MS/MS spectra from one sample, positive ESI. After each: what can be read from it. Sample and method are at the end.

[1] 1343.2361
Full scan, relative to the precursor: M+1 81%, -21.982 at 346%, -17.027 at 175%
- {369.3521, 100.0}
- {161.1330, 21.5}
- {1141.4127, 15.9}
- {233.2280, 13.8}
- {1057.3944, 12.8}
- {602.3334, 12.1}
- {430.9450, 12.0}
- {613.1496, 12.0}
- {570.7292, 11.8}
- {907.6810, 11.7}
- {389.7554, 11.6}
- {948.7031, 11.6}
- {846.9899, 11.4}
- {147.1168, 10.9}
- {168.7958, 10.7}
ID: By mass alone: 161.1330 C12H17+, 147.1168 C11H15+. Formula: undetermined. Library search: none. Retention 22.4 min. Collision energy 27.5.

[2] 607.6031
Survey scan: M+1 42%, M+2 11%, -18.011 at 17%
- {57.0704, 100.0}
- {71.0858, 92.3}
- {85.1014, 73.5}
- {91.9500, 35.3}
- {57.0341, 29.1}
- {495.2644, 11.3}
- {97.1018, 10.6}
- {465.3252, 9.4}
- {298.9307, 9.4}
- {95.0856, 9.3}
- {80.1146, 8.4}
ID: Ranked ion formulas (unconfirmed): C40H79O3+ (69% of fragment height). If right, neutral C40H78O3, [M+H]+. Assuming C40H79O3+: peaks explained: 97.1018 C7H13+, 95.0856 C7H11+, 85.1014 C6H13+, 71.0858 C5H11+, 57.0704 C4H9+, 57.0341 C3H5O+. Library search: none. Retention 22.4 min. Collision energy 27.5.

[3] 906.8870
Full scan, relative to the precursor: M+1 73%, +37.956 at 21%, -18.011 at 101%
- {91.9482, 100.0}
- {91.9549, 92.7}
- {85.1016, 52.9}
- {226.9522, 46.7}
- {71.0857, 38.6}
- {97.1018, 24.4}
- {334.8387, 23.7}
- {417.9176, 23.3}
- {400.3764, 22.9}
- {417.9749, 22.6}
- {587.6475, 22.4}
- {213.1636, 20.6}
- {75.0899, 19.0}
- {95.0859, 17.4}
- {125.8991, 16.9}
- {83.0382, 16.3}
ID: By mass alone: 97.1018 C7H13+, 95.0859 C7H11+, 85.1016 C6H13+, 71.0857 C5H11+. Formula: undetermined. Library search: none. Retention 22.4 min. Collision energy 27.5.

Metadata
Source: Mus musculus
Acquired on: Thermo Q Exactive Orbitrap
Treatment: vehicle
Medium: high-fat diet
Material: blood plasma
This injection: sample source: Plasma; diet: HFD
Dataset: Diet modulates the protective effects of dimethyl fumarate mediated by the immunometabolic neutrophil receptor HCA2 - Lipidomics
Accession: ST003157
